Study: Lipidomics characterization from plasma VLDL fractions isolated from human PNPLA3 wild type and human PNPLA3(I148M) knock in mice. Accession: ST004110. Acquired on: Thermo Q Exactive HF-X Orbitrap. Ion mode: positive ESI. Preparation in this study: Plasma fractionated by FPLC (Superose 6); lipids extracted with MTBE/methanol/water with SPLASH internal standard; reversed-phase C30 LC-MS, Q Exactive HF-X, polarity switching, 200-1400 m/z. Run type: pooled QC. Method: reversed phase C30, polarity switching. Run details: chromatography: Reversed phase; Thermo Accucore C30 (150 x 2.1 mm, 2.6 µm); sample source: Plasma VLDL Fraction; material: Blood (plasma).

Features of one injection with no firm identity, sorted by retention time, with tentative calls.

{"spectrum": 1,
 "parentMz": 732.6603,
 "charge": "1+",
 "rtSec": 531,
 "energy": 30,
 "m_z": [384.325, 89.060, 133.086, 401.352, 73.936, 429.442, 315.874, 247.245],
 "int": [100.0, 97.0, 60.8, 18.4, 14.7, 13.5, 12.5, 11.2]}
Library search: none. No confident formula. Low-mass fragments fit 133.086 C6H13O3+, 89.060 C4H9O2+. Commonly read as 133.086 (polyethylene glycol unit), 89.060 (polyethylene glycol unit), though other structures fit.

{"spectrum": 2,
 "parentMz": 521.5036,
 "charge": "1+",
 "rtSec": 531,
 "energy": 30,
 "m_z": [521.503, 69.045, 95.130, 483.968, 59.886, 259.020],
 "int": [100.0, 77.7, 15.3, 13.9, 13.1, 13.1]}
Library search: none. Ranked ion formulas (unconfirmed): C33H65N2O2+ 0.53. Low-mass fragments fit 69.045 C3H5N2+.

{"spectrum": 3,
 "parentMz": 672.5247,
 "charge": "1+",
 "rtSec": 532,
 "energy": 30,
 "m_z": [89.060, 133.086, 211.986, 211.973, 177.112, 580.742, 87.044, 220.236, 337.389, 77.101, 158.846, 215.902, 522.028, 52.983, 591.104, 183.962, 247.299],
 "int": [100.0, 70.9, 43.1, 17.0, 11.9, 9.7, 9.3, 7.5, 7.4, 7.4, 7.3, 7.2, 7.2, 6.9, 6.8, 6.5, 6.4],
 "label": ["C4H9O2+", "C6H13O3+", "", "", "C8H17O4+", "", "C4H7O2+", "", "", "", "", "", "", "", "", "", ""]}
Likely formula C34H70O11 ([M+NH4]+, ion C34H74NO11+). This scan alone may not settle the call.
Ranked candidates for C34H70O11 [M+NH4]+: CCCCCCCCCCCCCCOCCOCCOCCOCCOCCOCCOCCOCCOCCOCCO (25%); CCCCCCCCCCCCC(C)OCCOCCOCCOCCOCCOCCOCCOCCOCCOCCO (in silico) (5%); none of these (70%)

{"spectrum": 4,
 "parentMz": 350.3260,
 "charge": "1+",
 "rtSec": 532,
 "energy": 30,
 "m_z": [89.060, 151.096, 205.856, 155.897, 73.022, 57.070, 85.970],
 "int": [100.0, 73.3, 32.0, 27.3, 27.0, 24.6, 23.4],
 "label": ["", "C6H15O4+", "", "", "", "C4H9+", ""]}
[M+NH4]+ of C19H40O4; a weak lead is 2-[2-(2-tridecoxyethoxy)ethoxy]ethanol, CCCCCCCCCCCCCOCCOCCOCCO or something close to it.
Ranked candidates for C19H40O4 [M+NH4]+: 2-[2-(2-tridecoxyethoxy)ethoxy]ethanol, CCCCCCCCCCCCCOCCOCCOCCO (36%); 2-[2-(2-tridecan-2-yloxyethoxy)ethoxy]ethanol, CCCCCCCCCCCC(C)OCCOCCOCCO (4%); none of these (60%)

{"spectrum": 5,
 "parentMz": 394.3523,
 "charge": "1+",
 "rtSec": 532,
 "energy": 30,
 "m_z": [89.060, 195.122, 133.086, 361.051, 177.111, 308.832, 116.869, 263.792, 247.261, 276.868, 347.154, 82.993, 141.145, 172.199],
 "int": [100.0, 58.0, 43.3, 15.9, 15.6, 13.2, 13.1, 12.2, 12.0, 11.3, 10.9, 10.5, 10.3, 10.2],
 "label": ["", "C8H19O5+", "", "", "", "", "", "", "", "", "", "", "", ""]}
Tentative composition C21H48NO5+. The call may need more than this one scan.
Ranked candidates for C21H44O5 [M+NH4]+: 2-[2-[2-(2-tridecoxyethoxy)ethoxy]ethoxy]ethanol, CCCCCCCCCCCCCOCCOCCOCCOCCO (11%); none of these (89%)

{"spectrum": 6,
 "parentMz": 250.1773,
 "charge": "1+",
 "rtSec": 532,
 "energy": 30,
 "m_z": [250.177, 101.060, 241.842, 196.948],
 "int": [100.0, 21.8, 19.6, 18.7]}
Composition C13H25NNaO2+; not identified further. This ion alone may not settle the call.

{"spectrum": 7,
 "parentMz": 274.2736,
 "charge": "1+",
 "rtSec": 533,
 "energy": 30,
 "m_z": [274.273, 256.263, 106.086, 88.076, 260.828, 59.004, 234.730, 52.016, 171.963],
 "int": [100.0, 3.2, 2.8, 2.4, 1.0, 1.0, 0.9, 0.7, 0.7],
 "label": ["C16H36NO2+ precursor", "C16H34NO+ (H2O lost)", "C4H12NO2+", "C4H10NO+", "", "", "", "", ""]}
[M+H]+ of C16H35NO2; a weak lead is Lauryldiethanolamine, CCCCCCCCCCCCN(CCO)CCO or something close to it.
Ranked candidates: Lauryldiethanolamine, CCCCCCCCCCCCN(CCO)CCO as [M+H]+ (60%); Palmitic acid, CCCCCCCCCCCCCCCC(=O)O as [M+NH4]+ (6%); none of these (34%)

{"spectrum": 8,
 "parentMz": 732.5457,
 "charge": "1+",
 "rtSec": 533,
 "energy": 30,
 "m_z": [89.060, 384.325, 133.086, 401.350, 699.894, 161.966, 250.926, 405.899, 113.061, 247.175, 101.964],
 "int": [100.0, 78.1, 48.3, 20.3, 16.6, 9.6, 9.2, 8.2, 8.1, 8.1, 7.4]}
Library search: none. No confident formula. Low-mass fragments fit 133.086 C6H13O3+, 89.060 C4H9O2+. Commonly read as 133.086 (polyethylene glycol unit), 89.060 (polyethylene glycol unit), though other structures fit. The spectrum may be mixed.

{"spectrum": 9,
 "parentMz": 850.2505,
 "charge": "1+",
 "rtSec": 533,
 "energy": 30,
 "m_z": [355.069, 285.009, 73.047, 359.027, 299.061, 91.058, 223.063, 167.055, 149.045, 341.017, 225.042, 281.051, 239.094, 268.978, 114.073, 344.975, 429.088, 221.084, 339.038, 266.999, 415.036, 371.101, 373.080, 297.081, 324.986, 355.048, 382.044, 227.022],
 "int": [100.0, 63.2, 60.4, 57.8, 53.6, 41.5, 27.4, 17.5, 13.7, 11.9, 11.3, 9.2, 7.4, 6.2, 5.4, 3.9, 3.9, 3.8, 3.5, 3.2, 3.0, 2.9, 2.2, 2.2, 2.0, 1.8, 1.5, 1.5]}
Reads as siloxane background ion.

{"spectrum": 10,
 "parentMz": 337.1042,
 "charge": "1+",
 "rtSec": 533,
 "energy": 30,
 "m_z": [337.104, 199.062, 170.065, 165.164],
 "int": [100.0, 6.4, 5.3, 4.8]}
Composition C18H18NaO5+; not identified further. This ion alone may not settle the call.

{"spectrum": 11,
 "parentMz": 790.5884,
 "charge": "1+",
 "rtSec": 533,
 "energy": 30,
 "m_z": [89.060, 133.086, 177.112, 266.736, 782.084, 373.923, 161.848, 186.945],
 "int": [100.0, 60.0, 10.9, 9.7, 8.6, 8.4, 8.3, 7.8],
 "label": ["C4H9O2+", "C6H13O3+", "C8H17O4+", "", "", "", "", ""]}
Tentative composition C39H84NO14+.
Ranked candidates for C39H80O14 [M+NH4]+: CCCCCCCCCCCCCOCCOCCOCCOCCOCCOCCOCCOCCOCCOCCOCCOCCOCCO (28%); none of these (72%)

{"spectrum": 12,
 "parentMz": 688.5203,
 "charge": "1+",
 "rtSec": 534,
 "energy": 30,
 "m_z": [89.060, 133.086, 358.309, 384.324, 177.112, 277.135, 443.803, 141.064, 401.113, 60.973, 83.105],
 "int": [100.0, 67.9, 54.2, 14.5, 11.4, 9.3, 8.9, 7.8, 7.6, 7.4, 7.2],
 "label": ["C4H9O2+", "C6H13O3+", "", "", "C8H17O4+", "", "", "", "", "", ""]}
[M+NH4]+ of C34H70O12; a weak lead is CCCCCCCCCCCCOCCOCCOCCOCCOCCOCCOCCOCCOCCOCCOCCO or something close to it. The spectrum may be mixed.
Ranked candidates for C34H70O12 [M+NH4]+: CCCCCCCCCCCCOCCOCCOCCOCCOCCOCCOCCOCCOCCOCCOCCO (38%); none of these (62%)

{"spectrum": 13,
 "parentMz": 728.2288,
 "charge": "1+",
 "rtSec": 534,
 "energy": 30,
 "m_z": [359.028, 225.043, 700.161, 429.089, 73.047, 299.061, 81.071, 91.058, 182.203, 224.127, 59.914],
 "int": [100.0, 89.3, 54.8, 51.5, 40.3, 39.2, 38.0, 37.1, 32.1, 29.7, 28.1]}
Reads as siloxane background ion. This scan alone may not settle the call.

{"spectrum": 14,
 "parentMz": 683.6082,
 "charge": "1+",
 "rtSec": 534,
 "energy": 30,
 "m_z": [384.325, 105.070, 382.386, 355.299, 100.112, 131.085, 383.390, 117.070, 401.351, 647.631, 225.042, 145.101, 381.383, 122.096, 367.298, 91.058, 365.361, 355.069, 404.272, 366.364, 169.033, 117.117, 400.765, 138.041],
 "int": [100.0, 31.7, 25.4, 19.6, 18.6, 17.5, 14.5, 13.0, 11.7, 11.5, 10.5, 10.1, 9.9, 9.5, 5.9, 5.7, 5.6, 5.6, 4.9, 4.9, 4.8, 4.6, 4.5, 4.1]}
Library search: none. No confident formula. Low-mass fragments fit 145.101 C11H13+, 131.085 C10H11+, 122.096 C8H12N+, 117.070 C9H9+, 105.070 C8H9+, 100.112 C6H14N+. The spectrum may be mixed.

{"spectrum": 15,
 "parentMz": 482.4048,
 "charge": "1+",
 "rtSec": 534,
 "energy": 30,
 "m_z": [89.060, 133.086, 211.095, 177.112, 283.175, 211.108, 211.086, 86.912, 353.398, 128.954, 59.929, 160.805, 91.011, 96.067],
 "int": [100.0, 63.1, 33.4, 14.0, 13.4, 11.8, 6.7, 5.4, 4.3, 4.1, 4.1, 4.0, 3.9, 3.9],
 "label": ["", "", "", "", "C12H27O7+", "", "", "", "", "", "", "", "", ""]}
Likely formula C25H52O7 ([M+NH4]+, ion C25H56NO7+). This scan alone may not settle the call.
Ranked candidates for C25H52O7 [M+NH4]+: CCCCCCCCCCCCCOCCOCCOCCOCCOCCOCCO (22%); CCCCCCCCCCCC(C)OCCOCCOCCOCCOCCOCCO (in silico) (6%); none of these (72%)

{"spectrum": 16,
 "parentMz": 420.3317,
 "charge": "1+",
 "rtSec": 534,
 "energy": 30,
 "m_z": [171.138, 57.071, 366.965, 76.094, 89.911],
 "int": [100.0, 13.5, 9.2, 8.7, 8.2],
 "label": ["C10H19O2+", "C4H9+", "", "", ""]}
[M+NH4]+ of C22H42O6; a weak lead is Triethylene glycol bis(2-ethylhexanoate), CCCCC(CC)C(=O)OCCOCCOCCOC(=O)C(CC)CCCC or something close to it.
Ranked candidates for C22H42O6 [M+NH4]+: Triethylene glycol bis(2-ethylhexanoate), CCCCC(CC)C(=O)OCCOCCOCCOC(=O)C(CC)CCCC (22%); 2-[2-[2-(2-ethylhexanoyloxy)ethoxy]ethoxy]ethyl octanoate, CCCCCCCC(=O)OCCOCCOCCOC(=O)C(CC)CCCC (5%); none of these (73%)

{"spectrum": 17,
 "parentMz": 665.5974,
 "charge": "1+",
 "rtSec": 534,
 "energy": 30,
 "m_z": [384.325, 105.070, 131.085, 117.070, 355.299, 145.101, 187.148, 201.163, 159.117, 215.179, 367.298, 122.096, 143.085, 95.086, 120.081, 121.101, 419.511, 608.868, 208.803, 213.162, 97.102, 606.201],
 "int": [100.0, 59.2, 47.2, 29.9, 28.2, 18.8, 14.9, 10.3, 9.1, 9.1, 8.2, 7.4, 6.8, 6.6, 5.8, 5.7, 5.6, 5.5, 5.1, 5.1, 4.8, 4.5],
 "label": ["", "C8H9+", "C10H11+", "C9H9+", "", "C11H13+", "C14H19+", "C15H21+", "C12H15+", "C16H23+", "", "C8H12N+", "C11H11+", "C7H11+", "C8H10N+", "C9H13+", "", "", "", "", "C7H13+", ""]}
Tentative composition C44H77N2O2+.
Ranked candidates for C44H76N2O2 [M+H]+: CCCCCCCCC=CCCCCCCCC(=O)NCc1cccc(CNC(=O)CCCCCCCC=CCCCCCCCC)c1 (8%); CCCCCCCCC=CCCCCCCCC(=O)NCc1ccc(CNC(=O)CCCCCCCC=CCCCCCCCC)cc1 (5%); none of these (87%)

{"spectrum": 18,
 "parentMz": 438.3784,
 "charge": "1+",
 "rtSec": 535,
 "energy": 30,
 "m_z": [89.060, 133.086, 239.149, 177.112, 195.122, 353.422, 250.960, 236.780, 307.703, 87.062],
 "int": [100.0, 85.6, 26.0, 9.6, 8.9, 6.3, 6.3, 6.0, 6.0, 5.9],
 "label": ["", "", "C10H23O6+", "", "C8H19O5+", "", "", "", "", ""]}
Likely formula C23H48O6 ([M+NH4]+, ion C23H52NO6+).
Ranked candidates for C23H48O6 [M+NH4]+: 2-[2-[2-[2-(2-tridecoxyethoxy)ethoxy]ethoxy]ethoxy]ethanol, CCCCCCCCCCCCCOCCOCCOCCOCCOCCO (13%); CCCCCCCCCCCC(C)OCCOCCOCCOCCOCCO (in silico) (8%); CCCCCCCC(CCCCC)OCCOCCOCCOCCOCCO (3%); none of these (76%)

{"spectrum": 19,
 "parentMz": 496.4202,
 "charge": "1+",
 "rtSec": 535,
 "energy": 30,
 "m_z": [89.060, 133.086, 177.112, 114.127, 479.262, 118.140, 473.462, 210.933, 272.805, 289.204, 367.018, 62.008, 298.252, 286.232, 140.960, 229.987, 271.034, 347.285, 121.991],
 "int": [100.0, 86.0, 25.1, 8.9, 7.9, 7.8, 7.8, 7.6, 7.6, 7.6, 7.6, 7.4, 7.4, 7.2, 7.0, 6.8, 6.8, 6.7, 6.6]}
Likely formula C26H54O7 ([M+NH4]+, ion C26H58NO7+). This scan alone may not settle the call.
Ranked candidates for C26H54O7 [M+NH4]+: 3,6,9,12,15,18-Hexaoxadotriacontan-1-ol, CCCCCCCCCCCCCCOCCOCCOCCOCCOCCOCCO (28%); CCCCCCCCCCCCC(C)OCCOCCOCCOCCOCCOCCO (in silico) (5%); none of these (67%)
